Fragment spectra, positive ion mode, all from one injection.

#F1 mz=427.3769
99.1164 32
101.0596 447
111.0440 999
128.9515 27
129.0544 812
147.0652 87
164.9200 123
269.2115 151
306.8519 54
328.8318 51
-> Ion C26H51O4+, likely [M+H]+ of C26H50O4; structure open. Likely class: Fatty Acyls. RT 0.2 min.
Annotated peaks: 269.2115 C16H29O3+; 147.0652 C6H11O4+; 129.0544 C6H9O3+; 111.0440 C6H7O2+; 101.0596 C5H9O2+
Chance of each structure for C26H50O4 [M+H]+: bis(8-methylnonyl) hexanedioate, CC(C)CCCCCCCOC(=O)CCCCC(=O)OCCCCCCCC(C)C (21%); didecyl hexanedioate, CCCCCCCCCCOC(=O)CCCCC(=O)OCCCCCCCCCC (8%); bis(5-methyl-2-propan-2-ylhexyl) hexanedioate, CC(C)CCC(COC(=O)CCCCC(=O)OCC(CCC(C)C)C(C)C)C(C)C (3%); none of these (68%)

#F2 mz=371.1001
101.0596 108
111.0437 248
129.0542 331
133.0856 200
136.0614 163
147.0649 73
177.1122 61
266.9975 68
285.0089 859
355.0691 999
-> Reads as siloxane background ion. RT 3.8 min.

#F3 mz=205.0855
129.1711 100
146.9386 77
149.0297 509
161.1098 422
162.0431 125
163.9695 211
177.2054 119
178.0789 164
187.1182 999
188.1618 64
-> Best ion formula, uncertain: C12H13O3+. A better scan would help confirm this. Much of the strong signal is not assigned to this ion. RT 2.1 min.

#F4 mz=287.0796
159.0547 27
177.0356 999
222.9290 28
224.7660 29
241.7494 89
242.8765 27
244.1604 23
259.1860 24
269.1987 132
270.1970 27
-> Best ion formula, uncertain: C10H15N4O4S+. A better scan would help confirm this. RT 0.4 min.
Annotated peaks: 177.0356 C8H7N3S+•

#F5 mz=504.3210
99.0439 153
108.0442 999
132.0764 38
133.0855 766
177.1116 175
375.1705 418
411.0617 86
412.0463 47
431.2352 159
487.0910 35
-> Ranked ion formulas (unconfirmed): C29H47NO4P+ (67% of fragment height). Small ions: 133.0855 C6H13O3+, 108.0442 C6H6NO+, 99.0439 C5H7O2+. RT 3.1 min.

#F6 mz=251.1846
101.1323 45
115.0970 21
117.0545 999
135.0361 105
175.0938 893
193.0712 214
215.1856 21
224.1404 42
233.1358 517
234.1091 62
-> Best ion formula, uncertain: C12H27O5+. A better scan would help confirm this. Much of the strong signal is not assigned to this ion. RT 4.4 min.

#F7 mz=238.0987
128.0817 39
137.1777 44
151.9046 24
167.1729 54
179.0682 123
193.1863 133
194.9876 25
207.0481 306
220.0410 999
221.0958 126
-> The ion is C13H17ClNO+. A better scan would help confirm this. Much of the strong signal is not assigned to this ion. RT 0.7 min.

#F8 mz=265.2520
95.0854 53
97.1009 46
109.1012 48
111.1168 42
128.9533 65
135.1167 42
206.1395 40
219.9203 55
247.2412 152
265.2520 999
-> The ion is C18H33O+. Likely class: Fatty Acyls. RT 1.9 min.
Annotated peaks: 265.2520 precursor; 247.2412 C18H31+ (H2O lost); 135.1167 C10H15+; 111.1168 C8H15+; 109.1012 C8H13+; 97.1009 C7H13+; 95.0854 C7H11+

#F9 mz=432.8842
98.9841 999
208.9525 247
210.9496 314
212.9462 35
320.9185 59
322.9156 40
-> Reads as inorganic or metal-containing ion. RT 2.3 min.

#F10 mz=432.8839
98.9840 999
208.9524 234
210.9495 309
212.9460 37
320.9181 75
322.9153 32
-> Reads as inorganic or metal-containing ion. RT 1.2 min.

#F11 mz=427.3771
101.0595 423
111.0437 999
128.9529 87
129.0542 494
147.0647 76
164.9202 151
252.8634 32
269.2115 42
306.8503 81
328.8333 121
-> Ion C26H51O4+, likely [M+H]+ of C26H50O4; structure open. RT 1.3 min.
Annotated peaks: 269.2115 C16H29O3+; 147.0647 C6H11O4+; 129.0542 C6H9O3+; 111.0437 C6H7O2+; 101.0595 C5H9O2+
Chance of each structure for C26H50O4 [M+H]+: bis(8-methylnonyl) hexanedioate, CC(C)CCCCCCCOC(=O)CCCCC(=O)OCCCCCCCC(C)C (21%); didecyl hexanedioate, CCCCCCCCCCOC(=O)CCCCC(=O)OCCCCCCCCCC (8%); bis(5-methyl-2-propan-2-ylhexyl) hexanedioate, CC(C)CCC(COC(=O)CCCCC(=O)OCC(CCC(C)C)C(C)C)C(C)C (3%); none of these (68%)

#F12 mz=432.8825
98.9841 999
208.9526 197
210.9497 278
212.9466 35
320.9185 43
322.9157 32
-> Reads as inorganic or metal-containing ion. RT 0.1 min.

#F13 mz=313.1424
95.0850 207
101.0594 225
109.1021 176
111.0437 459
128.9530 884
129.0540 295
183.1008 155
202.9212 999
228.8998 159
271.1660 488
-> Best ion formula, uncertain: C19H21O4+. A better scan would help confirm this. RT 1.9 min.

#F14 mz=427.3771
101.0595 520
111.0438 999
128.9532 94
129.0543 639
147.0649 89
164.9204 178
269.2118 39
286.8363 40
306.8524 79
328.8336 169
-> Ion C26H51O4+, likely [M+H]+ of C26H50O4; structure open. RT 2.4 min.
Annotated peaks: 147.0649 C6H11O4+; 129.0543 C6H9O3+; 111.0438 C6H7O2+; 101.0595 C5H9O2+
Chance of each structure for C26H50O4 [M+H]+: bis(8-methylnonyl) hexanedioate, CC(C)CCCCCCCOC(=O)CCCCC(=O)OCCCCCCCC(C)C (21%); didecyl hexanedioate, CCCCCCCCCCOC(=O)CCCCC(=O)OCCCCCCCCCC (8%); bis(5-methyl-2-propan-2-ylhexyl) hexanedioate, CC(C)CCC(COC(=O)CCCCC(=O)OCC(CCC(C)C)C(C)C)C(C)C (3%); none of these (68%)

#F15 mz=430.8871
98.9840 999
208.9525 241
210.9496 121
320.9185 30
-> Reads as inorganic or metal-containing ion. RT 3.6 min.

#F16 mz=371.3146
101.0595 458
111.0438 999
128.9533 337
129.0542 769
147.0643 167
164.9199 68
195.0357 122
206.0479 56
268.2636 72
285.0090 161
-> Tentatively Di(2-ethylhexyl) adipate, CCCCC(CC)COC(=O)CCCCC(=O)OCC(CC)CCCC (C22H42O4, [M+H]+). Likely class: Fatty Acyls. A better scan would help confirm this. RT 2.5 min.
Annotated peaks: 147.0643 C6H11O4+; 129.0542 C6H9O3+; 111.0438 C6H7O2+; 101.0595 C5H9O2+
Chance of each structure for C22H42O4 [M+H]+: Di(2-ethylhexyl) adipate, CCCCC(CC)COC(=O)CCCCC(=O)OCC(CC)CCCC (68%); Dioctyl adipate, CCCCCCCCOC(=O)CCCCC(=O)OCCCCCCCC (6%); none of these (26%)

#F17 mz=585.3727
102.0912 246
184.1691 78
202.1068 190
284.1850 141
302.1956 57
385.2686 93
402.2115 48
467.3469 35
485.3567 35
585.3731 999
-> Ion C30H53N2O9+, likely [M+H]+ of C30H52N2O9; structure open. RT 4.2 min.
Annotated peaks: 585.3731 precursor; 485.3567 C26H49N2O6+; 467.3469 C26H47N2O5+; 402.2115 C19H32NO8+; 385.2686 C20H37N2O5+; 302.1956 C15H28NO5+; 284.1850 C15H26NO4+; 202.1068 C9H16NO4+; 184.1691 C11H22NO+; 102.0912 C5H12NO+

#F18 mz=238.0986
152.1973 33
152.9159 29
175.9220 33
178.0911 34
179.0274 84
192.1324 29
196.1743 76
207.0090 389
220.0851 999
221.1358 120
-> The ion is C13H17ClNO+. A better scan would help confirm this. RT 1.7 min.

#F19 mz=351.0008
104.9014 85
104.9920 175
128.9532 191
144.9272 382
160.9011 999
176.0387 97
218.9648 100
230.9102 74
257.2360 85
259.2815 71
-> Reads as inorganic or metal-containing ion. RT 3.5 min.

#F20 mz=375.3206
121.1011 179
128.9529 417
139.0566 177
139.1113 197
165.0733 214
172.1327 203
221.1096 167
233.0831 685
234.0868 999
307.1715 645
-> Small ions: 139.1113 C9H15O+, 121.1011 C9H13+. RT 4.5 min.

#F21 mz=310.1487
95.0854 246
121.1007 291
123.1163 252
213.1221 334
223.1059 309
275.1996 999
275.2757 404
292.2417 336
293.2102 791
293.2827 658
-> Small ions: 121.1007 C9H13+, 95.0854 C7H11+. RT 4.0 min.

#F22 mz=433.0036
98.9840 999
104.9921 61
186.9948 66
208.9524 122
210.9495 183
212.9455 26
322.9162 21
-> Reads as inorganic or metal-containing ion. A better scan would help confirm this. RT 3.4 min.

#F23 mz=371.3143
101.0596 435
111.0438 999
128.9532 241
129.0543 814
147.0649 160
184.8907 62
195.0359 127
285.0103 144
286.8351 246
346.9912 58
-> [M+H]+ of C22H42O4, probably Di(2-ethylhexyl) adipate, CCCCC(CC)COC(=O)CCCCC(=O)OCC(CC)CCCC. A better scan would help confirm this. RT 0.4 min.
Annotated peaks: 147.0649 C6H11O4+; 129.0543 C6H9O3+; 111.0438 C6H7O2+; 101.0596 C5H9O2+
Chance of each structure for C22H42O4 [M+H]+: Di(2-ethylhexyl) adipate, CCCCC(CC)COC(=O)CCCCC(=O)OCC(CC)CCCC (70%); Dioctyl adipate, CCCCCCCCOC(=O)CCCCC(=O)OCCCCCCCC (6%); none of these (24%)

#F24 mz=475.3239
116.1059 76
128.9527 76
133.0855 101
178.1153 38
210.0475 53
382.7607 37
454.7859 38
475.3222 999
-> Ion C24H44N4NaO4+, likely [M+Na]+ of C24H44N4O4; structure open. Another ion of the same compound would help confirm this. RT 4.1 min.
Annotated peaks: 475.3222 precursor; 210.0475 C6H9N3NaO4+; 116.1059 C6H14NO+

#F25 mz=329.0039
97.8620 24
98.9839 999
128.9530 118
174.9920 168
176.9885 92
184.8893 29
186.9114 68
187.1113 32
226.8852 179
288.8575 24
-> Reads as inorganic or metal-containing ion. RT 2.0 min.

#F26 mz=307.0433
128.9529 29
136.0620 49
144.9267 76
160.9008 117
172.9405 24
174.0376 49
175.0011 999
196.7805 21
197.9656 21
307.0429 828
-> Best ion formula, uncertain: C14H11O8+. A better scan would help confirm this. RT 3.6 min.

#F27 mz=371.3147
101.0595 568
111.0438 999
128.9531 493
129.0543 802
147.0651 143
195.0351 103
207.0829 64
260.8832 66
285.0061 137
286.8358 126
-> Tentatively Di(2-ethylhexyl) adipate, CCCCC(CC)COC(=O)CCCCC(=O)OCC(CC)CCCC (C22H42O4, [M+H]+). A better scan would help confirm this. RT 1.5 min.
Annotated peaks: 147.0651 C6H11O4+; 129.0543 C6H9O3+; 111.0438 C6H7O2+; 101.0595 C5H9O2+
Chance of each structure for C22H42O4 [M+H]+: Di(2-ethylhexyl) adipate, CCCCC(CC)COC(=O)CCCCC(=O)OCC(CC)CCCC (52%); Dioctyl adipate, CCCCCCCCOC(=O)CCCCC(=O)OCCCCCCCC (9%); none of these (39%)

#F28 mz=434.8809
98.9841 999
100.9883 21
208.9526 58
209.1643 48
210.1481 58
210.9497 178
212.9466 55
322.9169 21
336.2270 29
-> Reads as inorganic or metal-containing ion. RT 3.8 min.

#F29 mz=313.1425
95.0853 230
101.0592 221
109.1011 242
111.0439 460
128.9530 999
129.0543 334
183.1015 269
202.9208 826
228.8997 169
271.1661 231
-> Best ion formula, uncertain: C19H21O4+. A better scan would help confirm this. RT 0.8 min.

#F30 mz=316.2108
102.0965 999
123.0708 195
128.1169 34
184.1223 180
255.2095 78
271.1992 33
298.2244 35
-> Best ion formula, uncertain: C16H30NO5+. A better scan would help confirm this. Much of the strong signal is not assigned to this ion. RT 4.5 min.

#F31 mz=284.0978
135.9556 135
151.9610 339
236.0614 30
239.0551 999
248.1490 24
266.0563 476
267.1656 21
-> The ion is C10H14N5O5+. A better scan would help confirm this. RT 3.2 min.

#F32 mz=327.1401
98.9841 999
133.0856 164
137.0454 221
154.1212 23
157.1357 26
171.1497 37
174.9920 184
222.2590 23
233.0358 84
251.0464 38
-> Small ions: 137.0454 C5H5N4O+, 133.0856 C6H13O3+. RT 2.8 min.

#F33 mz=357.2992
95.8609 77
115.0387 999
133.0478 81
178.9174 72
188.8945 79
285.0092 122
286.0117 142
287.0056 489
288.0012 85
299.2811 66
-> Best ion formula, uncertain: C21H41O4+. A better scan would help confirm this. RT 3.6 min.
Annotated peaks: 115.0387 C5H7O3+

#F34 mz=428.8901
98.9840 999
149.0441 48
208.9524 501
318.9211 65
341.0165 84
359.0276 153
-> Likely Tris(1,3-dichloro-2-propyl) phosphate, O=P(OC(CCl)CCl)(OC(CCl)CCl)OC(CCl)CCl or a close isomer (C9H15Cl6O4P, [M+H]+). RT 1.4 min.
Annotated peaks: 208.9524 C3H8Cl2O4P+
Chance of each structure for C9H15Cl6O4P [M+H]+: Tris(1,3-dichloro-2-propyl) phosphate, O=P(OC(CCl)CCl)(OC(CCl)CCl)OC(CCl)CCl (40%); none of these (60%)

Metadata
Organism: Mus musculus
MS platform: LTQ Orbitrap Velos
Preparation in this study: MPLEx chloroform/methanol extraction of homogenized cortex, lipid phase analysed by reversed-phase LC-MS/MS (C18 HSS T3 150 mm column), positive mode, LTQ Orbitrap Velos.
Treatment: wild-type West Nile virus
Strain: C57BL/6J
Extract: MPLEx chloroform/methanol, lipid phase
Method: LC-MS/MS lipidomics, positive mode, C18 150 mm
Time: 2 days
Material: brain cortex
Dataset: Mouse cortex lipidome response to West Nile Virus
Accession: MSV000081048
